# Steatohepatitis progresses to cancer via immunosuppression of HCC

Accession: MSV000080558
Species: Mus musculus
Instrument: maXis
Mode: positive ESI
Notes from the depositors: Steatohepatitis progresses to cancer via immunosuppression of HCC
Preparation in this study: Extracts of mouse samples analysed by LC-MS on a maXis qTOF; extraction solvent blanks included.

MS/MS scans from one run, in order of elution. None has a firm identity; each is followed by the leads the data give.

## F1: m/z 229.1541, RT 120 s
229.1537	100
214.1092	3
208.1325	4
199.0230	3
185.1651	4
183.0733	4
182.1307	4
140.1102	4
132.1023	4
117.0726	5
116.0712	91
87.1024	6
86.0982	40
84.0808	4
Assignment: Likely formula C11H20N2O3 ([M+H]+, ion C11H21N2O3+). Likely class: Carboxylic acids and derivatives. This scan alone may not settle the call.
Peaks:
  m/z 116.0712 C5H10NO2+
  m/z 132.1023 C6H14NO2+
  m/z 229.1537 C11H21N2O3+ (precursor)

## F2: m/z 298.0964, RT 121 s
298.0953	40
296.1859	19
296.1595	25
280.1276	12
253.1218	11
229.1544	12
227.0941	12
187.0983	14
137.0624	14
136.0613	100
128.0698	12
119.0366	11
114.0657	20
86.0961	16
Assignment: Likely formula C11H15N5O3S ([M+H]+, ion C11H16N5O3S+). Likely class: 5'-deoxyribonucleosides.
Peaks:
  m/z 86.0961 C5H12N+
  m/z 114.0657 C4H8N3O+
  m/z 119.0366 C7H5NO+•
  m/z 128.0698 C6H10NO2+
  m/z 136.0613 C5H6N5+
  m/z 187.0983 C10H11N4+
  m/z 227.0941 C9H15N4OS+
  m/z 298.0953 C11H16N5O3S+ (precursor)
Ranked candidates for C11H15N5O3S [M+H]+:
  5'-methylthioadenosine, CSCC1OC(n2cnc3c(N)ncnc32)C(O)C1O 0.34
  CSC1C(O)C(CO)OC1n1cnc2c(N)ncnc21 0.08
  something else 0.58

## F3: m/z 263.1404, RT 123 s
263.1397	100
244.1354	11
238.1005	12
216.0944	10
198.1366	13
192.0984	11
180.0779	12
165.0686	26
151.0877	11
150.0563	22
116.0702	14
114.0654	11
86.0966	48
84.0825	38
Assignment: By mass alone: 116.0702 C5H10NO2+, 86.0966 C5H12N+. Often a marker: 86.0966 (leucine or isoleucine immonium); isomers are possible.

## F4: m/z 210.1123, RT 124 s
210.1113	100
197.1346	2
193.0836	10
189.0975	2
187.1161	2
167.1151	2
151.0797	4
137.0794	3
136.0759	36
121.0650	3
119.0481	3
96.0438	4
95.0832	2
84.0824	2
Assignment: Likely Tyrosine ethyl ester, CCOC(=O)C(N)Cc1ccc(O)cc1 (C11H15NO3, [M+H]+). Likely class: Carboxylic acids and derivatives. This scan alone may not settle the call.
Peaks:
  m/z 96.0438 C5H6NO+
  m/z 119.0481 C8H7O+
  m/z 121.0650 C8H9O+
  m/z 136.0759 C8H10NO+ tyrosine immonium
  m/z 210.1113 C11H16NO3+ (precursor)
Ranked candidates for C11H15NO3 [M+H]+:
  Tyrosine ethyl ester, CCOC(=O)C(N)Cc1ccc(O)cc1 0.73
  something else 0.27

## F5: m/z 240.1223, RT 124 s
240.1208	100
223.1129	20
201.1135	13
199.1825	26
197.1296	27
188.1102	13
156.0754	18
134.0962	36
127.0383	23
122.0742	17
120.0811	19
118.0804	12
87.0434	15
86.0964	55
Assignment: Ion formula probably C10H19NNaO4+. This ion alone may not settle the call.

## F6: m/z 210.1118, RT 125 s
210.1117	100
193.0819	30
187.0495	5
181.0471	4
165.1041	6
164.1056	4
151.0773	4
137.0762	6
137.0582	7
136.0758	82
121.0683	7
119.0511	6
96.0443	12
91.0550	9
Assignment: Likely Tyrosine ethyl ester, CCOC(=O)C(N)Cc1ccc(O)cc1 (C11H15NO3, [M+H]+). Likely class: Carboxylic acids and derivatives. This scan alone may not settle the call.
Peaks:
  m/z 91.0550 C7H7+ benzyl/tropylium
  m/z 96.0443 C5H6NO+
  m/z 136.0758 C8H10NO+ tyrosine immonium
  m/z 164.1056 C10H14NO+
  m/z 210.1117 C11H16NO3+ (precursor)
Ranked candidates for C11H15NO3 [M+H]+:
  Tyrosine ethyl ester, CCOC(=O)C(N)Cc1ccc(O)cc1 0.73
  something else 0.27

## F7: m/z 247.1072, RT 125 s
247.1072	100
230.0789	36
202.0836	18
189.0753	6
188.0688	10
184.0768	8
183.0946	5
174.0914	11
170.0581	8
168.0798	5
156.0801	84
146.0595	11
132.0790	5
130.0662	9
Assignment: The ion is C13H15N2O3+. This scan alone may not settle the call.
Peaks:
  m/z 146.0595 C9H8NO+
  m/z 156.0801 C11H10N+
  m/z 168.0798 C12H10N+
  m/z 174.0914 C11H12NO+
  m/z 247.1072 C13H15N2O3+ (precursor)

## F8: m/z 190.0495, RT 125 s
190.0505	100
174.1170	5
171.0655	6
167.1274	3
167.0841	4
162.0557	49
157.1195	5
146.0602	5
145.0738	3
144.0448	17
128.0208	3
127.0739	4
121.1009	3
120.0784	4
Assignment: Likely formula C10H7NO3 ([M+H]+, ion C10H8NO3+).
Peaks:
  m/z 144.0448 C9H6NO+
  m/z 146.0602 C9H8NO+
  m/z 162.0557 C9H8NO2+
  m/z 190.0505 C10H8NO3+ (precursor)

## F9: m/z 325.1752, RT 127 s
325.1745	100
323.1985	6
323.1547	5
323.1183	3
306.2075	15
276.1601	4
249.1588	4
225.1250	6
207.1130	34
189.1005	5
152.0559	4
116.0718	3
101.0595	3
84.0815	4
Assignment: Ion formula probably C16H25N2O5+. This ion alone may not settle the call.
Peaks:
  m/z 84.0815 C5H10N+
  m/z 101.0595 C5H9O2+
  m/z 152.0559 C4H10NO5+
  m/z 189.1005 C11H13N2O+
  m/z 207.1130 C11H15N2O2+
  m/z 249.1588 C14H21N2O2+
  m/z 325.1745 C16H25N2O5+ (precursor)

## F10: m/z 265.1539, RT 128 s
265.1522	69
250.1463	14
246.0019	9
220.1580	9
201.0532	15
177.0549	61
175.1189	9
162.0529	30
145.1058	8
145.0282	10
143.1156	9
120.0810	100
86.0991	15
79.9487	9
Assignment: Likely formula C14H20N2O3 ([M+H]+, ion C14H21N2O3+).
Peaks:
  m/z 120.0810 C8H10N+
  m/z 145.0282 C9H5O2+
  m/z 177.0549 C10H9O3+
  m/z 265.1522 C14H21N2O3+ (precursor)

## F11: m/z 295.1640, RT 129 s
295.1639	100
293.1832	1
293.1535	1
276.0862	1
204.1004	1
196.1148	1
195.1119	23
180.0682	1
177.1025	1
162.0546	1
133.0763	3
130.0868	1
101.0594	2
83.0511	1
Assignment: Ion formula probably C15H23N2O4+.
Peaks:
  m/z 101.0594 C5H9O2+
  m/z 133.0763 C8H9N2+
  m/z 162.0546 C9H8NO2+
  m/z 195.1119 C10H15N2O2+
  m/z 295.1639 C15H23N2O4+ (precursor)

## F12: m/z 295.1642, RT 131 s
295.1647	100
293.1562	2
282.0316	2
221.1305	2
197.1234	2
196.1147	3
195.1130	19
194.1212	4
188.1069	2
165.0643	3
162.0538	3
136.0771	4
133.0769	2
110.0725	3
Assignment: Likely formula C15H22N2O4 ([M+H]+, ion C15H23N2O4+). This scan alone may not settle the call.
Peaks:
  m/z 133.0769 C8H9N2+
  m/z 162.0538 C9H8NO2+
  m/z 188.1069 C12H14NO+
  m/z 195.1130 C10H15N2O2+
  m/z 295.1647 C15H23N2O4+ (precursor)

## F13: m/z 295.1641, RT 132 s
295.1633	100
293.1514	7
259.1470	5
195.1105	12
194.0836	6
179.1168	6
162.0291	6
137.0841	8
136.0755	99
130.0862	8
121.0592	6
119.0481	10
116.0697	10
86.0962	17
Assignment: Tentatively H-Tyr-Leu-OH, CC(C)CC(NC(=O)C(N)Cc1ccc(O)cc1)C(=O)O or a related isomer (C15H22N2O4, [M+H]+). Likely class: Carboxylic acids and derivatives.
Peaks:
  m/z 86.0962 C5H12N+
  m/z 116.0697 C5H10NO2+
  m/z 119.0481 C8H7O+
  m/z 130.0862 C6H12NO2+
  m/z 136.0755 C8H10NO+
  m/z 179.1168 C10H15N2O+
  m/z 295.1633 C15H23N2O4+ (precursor)
Ranked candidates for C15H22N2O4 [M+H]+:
  H-Tyr-Leu-OH, CC(C)CC(NC(=O)C(N)Cc1ccc(O)cc1)C(=O)O 0.14
  H-Tyr-Ile-OH, CCC(C)C(NC(=O)C(N)Cc1ccc(O)cc1)C(=O)O 0.05
  CCCCC(NC(=O)C(N)Cc1ccc(O)cc1)C(=O)O 0.05
  something else 0.76

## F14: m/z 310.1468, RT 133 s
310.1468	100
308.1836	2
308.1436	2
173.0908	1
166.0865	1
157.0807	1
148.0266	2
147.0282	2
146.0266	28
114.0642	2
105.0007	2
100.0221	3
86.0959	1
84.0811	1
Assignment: Ion formula probably C16H24NO3S+.
Peaks:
  m/z 84.0811 C5H10N+
  m/z 100.0221 C4H6NS+
  m/z 105.0007 C3H5O2S+
  m/z 146.0266 C5H8NO2S+
  m/z 166.0865 C9H12NO2+
  m/z 310.1468 C16H24NO3S+ (precursor)
Ranked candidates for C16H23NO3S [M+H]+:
  CCC(C)(C)c1ccc(OCC2NC(C(=O)O)CS2)cc1 0.20
  Cc1ccc(C(C)(C)C)c(OCC2NC(C(=O)O)CS2)c1 0.05
  something else 0.75

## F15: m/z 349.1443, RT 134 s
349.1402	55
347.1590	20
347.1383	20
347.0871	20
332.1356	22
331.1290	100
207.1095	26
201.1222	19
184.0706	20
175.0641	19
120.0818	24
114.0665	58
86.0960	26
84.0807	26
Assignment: By mass alone: 86.0960 C5H12N+, 84.0807 C5H10N+. Often a marker: 84.0807 (lysine or pipecolate immonium); isomers are possible.

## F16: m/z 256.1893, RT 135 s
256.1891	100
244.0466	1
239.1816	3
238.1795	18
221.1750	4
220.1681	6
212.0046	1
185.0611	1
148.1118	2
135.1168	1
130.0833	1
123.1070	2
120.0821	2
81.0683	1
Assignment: Ion formula probably C14H26NO3+.
Peaks:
  m/z 135.1168 C10H15+
  m/z 220.1681 C14H22NO+
  m/z 238.1795 C14H24NO2+
  m/z 256.1891 C14H26NO3+ (precursor)

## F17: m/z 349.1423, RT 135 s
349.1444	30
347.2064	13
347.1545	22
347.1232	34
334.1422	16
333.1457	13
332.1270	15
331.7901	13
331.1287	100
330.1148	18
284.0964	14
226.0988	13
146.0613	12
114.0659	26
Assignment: Unassigned.

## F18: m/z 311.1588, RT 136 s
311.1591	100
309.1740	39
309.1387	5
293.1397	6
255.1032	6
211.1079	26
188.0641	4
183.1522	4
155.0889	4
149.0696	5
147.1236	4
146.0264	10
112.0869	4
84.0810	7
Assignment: By mass alone: 147.1236 C5H15N4O+, 84.0810 C5H10N+. Often a marker: 84.0810 (lysine or pipecolate immonium); isomers are possible.

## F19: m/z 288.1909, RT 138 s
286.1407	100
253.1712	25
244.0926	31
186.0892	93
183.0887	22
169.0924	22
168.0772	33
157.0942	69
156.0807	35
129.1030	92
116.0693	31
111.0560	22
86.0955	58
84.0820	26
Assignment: Ion formula probably C13H26N3O4+. This scan alone may not settle the call.

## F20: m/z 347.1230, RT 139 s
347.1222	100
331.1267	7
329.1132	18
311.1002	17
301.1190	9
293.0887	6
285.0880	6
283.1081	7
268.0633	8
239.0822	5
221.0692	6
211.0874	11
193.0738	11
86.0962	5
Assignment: Likely formula C17H18N2O6 ([M+H]+, ion C17H19N2O6+).
Peaks:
  m/z 86.0962 C5H12N+
  m/z 193.0738 C10H11NO3+•
  m/z 211.0874 C13H11N2O+
  m/z 221.0692 C14H9N2O+
  m/z 239.0822 C14H11N2O2+
  m/z 283.1081 C16H15N2O3+
  m/z 285.0880 C15H13N2O4+
  m/z 293.0887 C14H15NO6+•
  m/z 301.1190 C16H17N2O4+
  m/z 311.1002 C17H15N2O4+
  m/z 329.1132 C17H17N2O5+
  m/z 347.1222 C17H19N2O6+ (precursor)

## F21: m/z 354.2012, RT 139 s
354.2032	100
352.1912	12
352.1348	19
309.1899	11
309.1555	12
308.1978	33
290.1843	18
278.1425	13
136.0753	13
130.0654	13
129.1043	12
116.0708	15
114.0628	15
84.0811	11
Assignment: Losses from the precursor: CH2O2 + H2O to 290.1843. By mass alone: 130.0654 C9H8N+, 116.0708 C5H10NO2+, 84.0811 C5H10N+. Often a marker: 130.0654 (indole methylene), 84.0811 (lysine or pipecolate immonium); isomers are possible.

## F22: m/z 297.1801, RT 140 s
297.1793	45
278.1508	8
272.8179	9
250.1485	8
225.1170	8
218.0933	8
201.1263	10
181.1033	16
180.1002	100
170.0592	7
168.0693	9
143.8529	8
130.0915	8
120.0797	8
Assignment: Ion formula probably C15H25N2O4+. This scan alone may not settle the call.

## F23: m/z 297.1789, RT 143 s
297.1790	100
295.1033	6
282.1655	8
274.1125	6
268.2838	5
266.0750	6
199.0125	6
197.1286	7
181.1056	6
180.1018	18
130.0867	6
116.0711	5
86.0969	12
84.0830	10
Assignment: Ion formula probably C15H25N2O4+. This scan alone may not settle the call.

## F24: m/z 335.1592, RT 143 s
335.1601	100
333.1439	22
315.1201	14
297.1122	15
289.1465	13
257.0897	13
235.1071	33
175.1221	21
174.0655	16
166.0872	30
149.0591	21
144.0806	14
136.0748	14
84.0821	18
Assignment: Ion formula probably C17H23N2O5+. This scan alone may not settle the call.

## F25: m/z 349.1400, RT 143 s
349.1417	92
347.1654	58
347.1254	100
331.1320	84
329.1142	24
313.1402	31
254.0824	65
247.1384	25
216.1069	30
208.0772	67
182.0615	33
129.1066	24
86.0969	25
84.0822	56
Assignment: Ion formula probably C17H21N2O6+. This scan alone may not settle the call.

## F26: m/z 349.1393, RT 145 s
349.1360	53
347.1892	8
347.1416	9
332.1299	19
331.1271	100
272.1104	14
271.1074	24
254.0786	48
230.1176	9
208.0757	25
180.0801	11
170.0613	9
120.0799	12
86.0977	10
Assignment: Ion formula probably C17H21N2O6+.
Peaks:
  m/z 120.0799 C8H10N+
  m/z 180.0801 C13H10N+
  m/z 208.0757 C14H10NO+
  m/z 230.1176 C14H16NO2+
  m/z 254.0786 C12H14O6+•
  m/z 271.1074 C15H15N2O3+
  m/z 272.1104 C12H18NO6+
  m/z 331.1271 C17H19N2O5+
  m/z 349.1360 C17H21N2O6+ (precursor)

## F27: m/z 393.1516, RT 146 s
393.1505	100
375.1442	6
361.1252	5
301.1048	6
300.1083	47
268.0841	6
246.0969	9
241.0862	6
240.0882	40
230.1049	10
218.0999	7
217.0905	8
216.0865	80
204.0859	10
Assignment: Tentatively COC(=O)NC(C(=O)OC)C(O)Cc1c(C)nc2n(C)c3nc[nH]c3c(=O)n12 (C16H20N6O6, [M+H]+). Likely class: Carboxylic acids and derivatives.
Peaks:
  m/z 204.0859 C8H14NO5+
  m/z 240.0882 C12H10N5O+
  m/z 300.1083 C14H14N5O3+
  m/z 301.1048 C13H13N6O3+
  m/z 361.1252 C15H17N6O5+
  m/z 393.1505 C16H21N6O6+ (precursor)
Ranked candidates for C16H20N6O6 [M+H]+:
  COC(=O)NC(C(=O)OC)C(O)Cc1c(C)nc2n(C)c3nc[nH]c3c(=O)n12 0.64
  COC(=O)NC(CC(O)c1c(C)nc2n(C)c3nc[nH]c3c(=O)n12)C(=O)OC (in silico) 0.03
  something else 0.33

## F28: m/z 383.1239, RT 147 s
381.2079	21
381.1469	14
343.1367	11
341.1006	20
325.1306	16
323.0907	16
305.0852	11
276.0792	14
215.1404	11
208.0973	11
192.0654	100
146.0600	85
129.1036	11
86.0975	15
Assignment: Tentatively (2-oxo-2,3-dihydro-1H-indol-3-yl)acetic acid, O=C(O)CC1C(O)=Nc2ccccc21 (C10H9NO3, [2M+H]+). This ion alone may not settle the call.
Peaks:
  m/z 146.0600 C9H8NO+
  m/z 192.0654 C10H10NO3+
  m/z 208.0973 C11H14NO3+
  m/z 276.0792 C18H12O3+•
  m/z 323.0907 C19H15O5+
  m/z 325.1306 C19H19NO4+•
  m/z 341.1006 C19H17O6+

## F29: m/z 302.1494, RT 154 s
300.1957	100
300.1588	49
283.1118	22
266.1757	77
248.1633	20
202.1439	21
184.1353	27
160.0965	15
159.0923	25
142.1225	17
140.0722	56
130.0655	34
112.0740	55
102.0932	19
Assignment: The ion is C16H20N3O3+. This scan alone may not settle the call.
